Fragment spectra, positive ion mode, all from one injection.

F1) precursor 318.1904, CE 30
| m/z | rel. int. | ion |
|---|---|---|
| 58.0659 | 40 | C3H8N+ |
| 88.0762 | 94 | C4H10NO+ |
| 97.1016 | 100 | C7H13+ |
| 141.0547 | 45 | C7H9O3+ |
| 176.0204 | 38 | C5H6NO6+ |
| 216.8846 | 36 |  |
| 219.1008 | 45 |  |
| 265.1082 | 52 |  |
Identity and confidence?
Ion formula probably C15H28NO6+. RT = 6.5 min

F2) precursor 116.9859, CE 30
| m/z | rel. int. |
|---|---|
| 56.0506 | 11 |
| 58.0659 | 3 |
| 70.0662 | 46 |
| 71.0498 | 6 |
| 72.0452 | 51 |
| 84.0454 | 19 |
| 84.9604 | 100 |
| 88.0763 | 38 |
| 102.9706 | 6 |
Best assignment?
Precursor loses CH4O to 84.9604. RT = 6.5 min

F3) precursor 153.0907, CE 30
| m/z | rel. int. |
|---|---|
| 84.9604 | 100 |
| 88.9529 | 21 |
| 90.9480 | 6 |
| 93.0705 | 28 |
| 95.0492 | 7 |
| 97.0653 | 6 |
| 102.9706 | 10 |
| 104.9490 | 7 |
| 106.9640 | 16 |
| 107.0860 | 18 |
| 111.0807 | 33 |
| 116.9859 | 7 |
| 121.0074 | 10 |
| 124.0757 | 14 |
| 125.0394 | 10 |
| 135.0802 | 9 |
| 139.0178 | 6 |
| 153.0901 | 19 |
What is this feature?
Likely formula C9H12O2 ([M+H]+, ion C9H13O2+). Some main peaks are unassigned, so the spectrum may be mixed. RT = 6.6 min

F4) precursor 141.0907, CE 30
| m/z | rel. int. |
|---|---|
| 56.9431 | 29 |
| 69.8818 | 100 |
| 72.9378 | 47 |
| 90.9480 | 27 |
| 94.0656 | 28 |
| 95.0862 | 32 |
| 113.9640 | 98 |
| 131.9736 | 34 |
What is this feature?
The ion is C8H13O2+. Some main peaks are unassigned, so the spectrum may be mixed. RT = 6.6 min

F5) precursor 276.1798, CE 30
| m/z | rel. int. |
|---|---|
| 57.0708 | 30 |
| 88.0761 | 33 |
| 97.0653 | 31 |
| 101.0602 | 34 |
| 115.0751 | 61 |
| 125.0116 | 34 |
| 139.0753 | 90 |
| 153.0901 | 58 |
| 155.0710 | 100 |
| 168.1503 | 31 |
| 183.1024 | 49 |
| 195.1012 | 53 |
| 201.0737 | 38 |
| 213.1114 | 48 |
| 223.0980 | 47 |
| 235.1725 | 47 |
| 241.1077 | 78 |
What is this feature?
Ion formula probably C13H26NO5+. RT = 6.5 min

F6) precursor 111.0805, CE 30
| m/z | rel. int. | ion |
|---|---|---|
| 55.0551 | 22 | C4H7+ (loss of C3H4O) |
| 82.0663 | 10 |  |
| 83.0495 | 15 | C5H7O+ (loss of C2H4) |
| 88.9147 | 8 |  |
| 93.0706 | 23 | C7H9+ (loss of H2O) |
| 111.0809 | 100 | C7H11O+ (precursor) |
Best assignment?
Likely formula C7H10O ([M+H]+, ion C7H11O+). RT = 6.6 min

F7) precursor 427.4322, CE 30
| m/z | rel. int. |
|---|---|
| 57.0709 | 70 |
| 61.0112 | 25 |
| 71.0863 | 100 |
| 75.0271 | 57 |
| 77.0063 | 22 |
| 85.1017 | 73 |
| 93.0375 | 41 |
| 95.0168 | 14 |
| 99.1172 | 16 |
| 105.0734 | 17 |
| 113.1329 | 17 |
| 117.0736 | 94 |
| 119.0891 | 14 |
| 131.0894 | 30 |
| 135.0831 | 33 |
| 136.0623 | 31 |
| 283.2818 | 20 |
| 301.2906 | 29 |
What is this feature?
Low-mass fragments fit 136.0623 C5H6N5+, 113.1329 C8H17+, 99.1172 C7H15+, 85.1017 C6H13+, 71.0863 C5H11+. Possible markers: 136.0623 (protonated adenine). RT = 6.6 min

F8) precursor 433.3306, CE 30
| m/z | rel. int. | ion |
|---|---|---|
| 57.0709 | 60 | C4H9+ |
| 68.0221 | 5 |  |
| 71.0862 | 100 | C5H11+ |
| 85.1017 | 71 | C6H13+ |
| 149.0229 | 81 | C8H5O3+ |
What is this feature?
Ion formula probably C27H45O4+. The call may need more than this one scan. RT = 6.6 min

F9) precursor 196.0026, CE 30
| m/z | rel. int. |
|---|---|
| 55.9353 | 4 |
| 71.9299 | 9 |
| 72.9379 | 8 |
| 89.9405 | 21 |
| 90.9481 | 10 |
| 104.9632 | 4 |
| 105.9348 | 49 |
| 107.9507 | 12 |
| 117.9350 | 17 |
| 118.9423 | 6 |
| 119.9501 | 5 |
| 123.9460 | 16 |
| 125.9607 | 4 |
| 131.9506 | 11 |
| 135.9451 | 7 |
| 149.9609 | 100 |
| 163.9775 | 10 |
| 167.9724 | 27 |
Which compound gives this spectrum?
Reads as inorganic or metal-containing ion. RT = 6.5 min

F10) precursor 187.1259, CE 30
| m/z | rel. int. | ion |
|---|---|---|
| 71.0578 | 6 |  |
| 81.0706 | 5 | C6H9+ |
| 83.0862 | 15 | C6H11+ |
| 88.0222 | 95 | C3H6NS+ (loss of C6H13N) |
| 95.0862 | 4 | C7H11+ (loss of C2H8N2S) |
| 109.0657 | 14 |  |
| 111.0808 | 9 |  |
| 116.9524 | 5 |  |
| 119.9501 | 5 |  |
| 123.0802 | 14 |  |
| 125.0965 | 7 |  |
| 141.0912 | 8 |  |
| 142.0691 | 5 | C7H12NS+ (loss of C2H7N) |
| 151.0748 | 6 |  |
| 153.0919 | 7 |  |
| 169.0868 | 6 |  |
| 172.9927 | 11 |  |
| 187.1272 | 100 | C9H19N2S+ (precursor) |
Identity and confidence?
Likely formula C9H18N2S ([M+H]+, ion C9H19N2S+). RT = 6.6 min.
Possible structures for C9H18N2S [M+H]+ (probability): 3-cyclohexyl-1,1-dimethylthiourea, CN(C)C(=S)NC1CCCCC1, p=0.45; other, p=0.55

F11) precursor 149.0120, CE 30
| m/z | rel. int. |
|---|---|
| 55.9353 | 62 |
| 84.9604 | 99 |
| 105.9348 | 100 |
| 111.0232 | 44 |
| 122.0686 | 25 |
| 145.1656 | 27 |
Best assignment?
Reads as inorganic or metal-containing ion. RT = 6.6 min

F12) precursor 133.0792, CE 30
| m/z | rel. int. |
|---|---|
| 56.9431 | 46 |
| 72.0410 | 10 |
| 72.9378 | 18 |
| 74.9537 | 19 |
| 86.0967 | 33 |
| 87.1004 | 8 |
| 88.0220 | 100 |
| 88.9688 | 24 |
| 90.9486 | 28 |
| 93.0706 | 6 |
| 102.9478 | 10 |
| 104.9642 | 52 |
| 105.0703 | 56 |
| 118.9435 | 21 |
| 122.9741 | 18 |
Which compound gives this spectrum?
Ion formula probably C5H13N2S+. Some main peaks are unassigned, so the spectrum may be mixed. RT = 6.5 min

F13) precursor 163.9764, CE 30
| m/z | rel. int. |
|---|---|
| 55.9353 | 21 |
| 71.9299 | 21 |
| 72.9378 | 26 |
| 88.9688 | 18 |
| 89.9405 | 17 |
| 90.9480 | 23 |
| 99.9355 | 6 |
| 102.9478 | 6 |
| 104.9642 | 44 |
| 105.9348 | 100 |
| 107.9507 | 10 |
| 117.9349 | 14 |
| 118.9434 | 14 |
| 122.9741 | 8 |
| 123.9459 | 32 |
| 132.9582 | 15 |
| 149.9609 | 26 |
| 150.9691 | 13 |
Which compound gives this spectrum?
Reads as inorganic or metal-containing ion. RT = 6.6 min

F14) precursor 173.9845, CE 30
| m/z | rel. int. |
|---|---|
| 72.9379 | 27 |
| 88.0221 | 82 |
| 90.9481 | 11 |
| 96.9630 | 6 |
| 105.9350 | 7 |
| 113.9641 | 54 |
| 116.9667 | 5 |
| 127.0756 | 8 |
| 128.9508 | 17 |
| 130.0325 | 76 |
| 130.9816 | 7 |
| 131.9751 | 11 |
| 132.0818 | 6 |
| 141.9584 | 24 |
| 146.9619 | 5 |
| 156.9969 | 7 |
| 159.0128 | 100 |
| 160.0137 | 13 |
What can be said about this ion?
Reads as inorganic or metal-containing ion. RT = 6.6 min

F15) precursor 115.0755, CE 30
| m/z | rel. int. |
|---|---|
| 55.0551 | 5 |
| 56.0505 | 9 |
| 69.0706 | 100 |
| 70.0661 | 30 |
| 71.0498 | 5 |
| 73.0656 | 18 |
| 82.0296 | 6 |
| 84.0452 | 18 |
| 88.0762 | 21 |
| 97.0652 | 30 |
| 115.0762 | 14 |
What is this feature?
Precursor loses H2O to 97.0652, C2H2O to 73.0656, CH2O2 to 69.0706. Low-mass fragments fit 97.0652 C6H9O+, 73.0656 C4H9O+, 69.0706 C5H9+. RT = 6.6 min

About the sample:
Organism: Homo sapiens
Instrument: Agilent 6545 QTOF
Sample: material: breast cancer cells; strain: MDA-MB-231; genotype: KDM2B knockdown (shKDM2B); extract: 80% methanol; chromatography: Reversed phase; Agilent InfityLab Poroshell 120 SB-C18 (100 x 2.1mm, 2.7um)
Project: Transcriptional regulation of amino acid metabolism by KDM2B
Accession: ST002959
